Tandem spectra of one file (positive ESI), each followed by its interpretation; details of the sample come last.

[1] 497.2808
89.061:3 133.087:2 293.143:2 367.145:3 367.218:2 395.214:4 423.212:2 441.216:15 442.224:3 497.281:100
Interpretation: Precursor loses C4H8 to 441.216. By mass alone: 89.061 C4H9O2+. Often a marker: 89.061 (polyethylene glycol unit); isomers are possible. No confident formula. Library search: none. RT 7.7 min.

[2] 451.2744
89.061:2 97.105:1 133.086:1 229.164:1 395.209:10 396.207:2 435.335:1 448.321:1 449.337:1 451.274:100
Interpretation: Precursor loses C4H8 to 395.209. By mass alone: 89.061 C4H9O2+. Often a marker: 89.061 (polyethylene glycol unit); isomers are possible. No confident formula. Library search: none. RT 7.9 min.

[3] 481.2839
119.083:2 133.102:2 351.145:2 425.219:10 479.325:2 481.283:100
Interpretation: Ion formula probably C32H37N2O2+. A better scan would help confirm this. RT 8.3 min.

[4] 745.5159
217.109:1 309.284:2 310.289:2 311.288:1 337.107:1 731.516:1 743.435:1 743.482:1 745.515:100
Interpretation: Ion formula probably C38H74NaO12+. Another ion of the same compound would help confirm this. RT 8.5 min.

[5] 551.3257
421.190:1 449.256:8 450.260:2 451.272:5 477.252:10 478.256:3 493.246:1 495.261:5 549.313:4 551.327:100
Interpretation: Ion formula probably C33H44FN2O4+. A better scan would help confirm this. RT 8.5 min.

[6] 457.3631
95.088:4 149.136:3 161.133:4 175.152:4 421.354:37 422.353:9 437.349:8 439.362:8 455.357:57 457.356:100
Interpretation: By mass alone: 161.133 C12H17+. No confident formula. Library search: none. RT 8.1 min.

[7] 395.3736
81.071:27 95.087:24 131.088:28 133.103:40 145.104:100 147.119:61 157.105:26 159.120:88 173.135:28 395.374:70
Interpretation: By mass alone: 81.071 C6H9+. No confident formula. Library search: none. RT 7.8 min.

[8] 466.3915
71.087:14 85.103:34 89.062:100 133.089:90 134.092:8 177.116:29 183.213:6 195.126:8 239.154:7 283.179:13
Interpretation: By mass alone: 85.103 C6H13+, 71.087 C5H11+. No confident formula. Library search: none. RT 7.6 min.

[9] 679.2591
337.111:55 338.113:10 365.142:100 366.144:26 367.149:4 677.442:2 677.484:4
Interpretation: Formula candidates: C33H43O15+ (score 0.36, explains 84%); C31H44NaO15+ (score 0.16, explains 84%). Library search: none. RT 8.1 min.

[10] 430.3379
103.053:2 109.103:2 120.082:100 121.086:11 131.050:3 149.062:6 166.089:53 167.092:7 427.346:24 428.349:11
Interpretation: By mass alone: 120.082 C8H10N+. Often a marker: 120.082 (phenylalanine immonium); isomers are possible. Formula candidates: C24H48NO3S+ (score 0.17, explains 60%). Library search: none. RT 8.5 min.

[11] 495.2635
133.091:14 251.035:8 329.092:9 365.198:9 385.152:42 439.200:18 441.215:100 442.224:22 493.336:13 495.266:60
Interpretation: Ion formula probably C30H40O4P+. A better scan would help confirm this. RT 8.1 min.

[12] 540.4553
85.102:14[C6H13+] 89.062:45 117.094:27 133.088:100 175.137:21 177.116:47 221.142:11 327.204:28[C15H27N4O4+] 447.299:12 523.429:15
Interpretation: Ion formula probably C29H58N5O4+. The call may need more than this one scan. RT 7.9 min.

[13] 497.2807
89.061:4 233.082:7 365.202:23 366.204:4 385.151:16 393.196:6 441.216:40[C24H35NaO4P+ (loss of C4H8)] 442.221:8 495.267:8 497.283:100[precursor]
Interpretation: Tentatively bis(2,4-ditert-butylphenyl) hydrogen phosphate, CC(C)(C)c1ccc(OP(=O)(O)Oc2ccc(C(C)(C)C)cc2C(C)(C)C)c(C(C)(C)C)c1 (C28H43O4P, [M+Na]+). Another ion of the same compound would help confirm this. RT 8.1 min.

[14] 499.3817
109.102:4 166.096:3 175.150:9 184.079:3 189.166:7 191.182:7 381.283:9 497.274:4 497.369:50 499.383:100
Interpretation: Ion formula probably C32H51O4+. A better scan would help confirm this. RT 8.3 min.

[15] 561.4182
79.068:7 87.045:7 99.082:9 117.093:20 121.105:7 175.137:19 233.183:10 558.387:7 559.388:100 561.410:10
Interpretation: By mass alone: 99.082 C6H11O+, 87.045 C4H7O2+. No confident formula. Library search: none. RT 8.2 min.

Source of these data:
Sample origin: Homo sapiens
MS platform: maXis
Preparation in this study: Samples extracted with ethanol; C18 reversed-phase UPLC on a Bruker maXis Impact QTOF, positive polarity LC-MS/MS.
Material: feces
Method: C18 RP-UPLC maXis Impact positive mode
Clinical group: healthy late preterm infant
MassIVE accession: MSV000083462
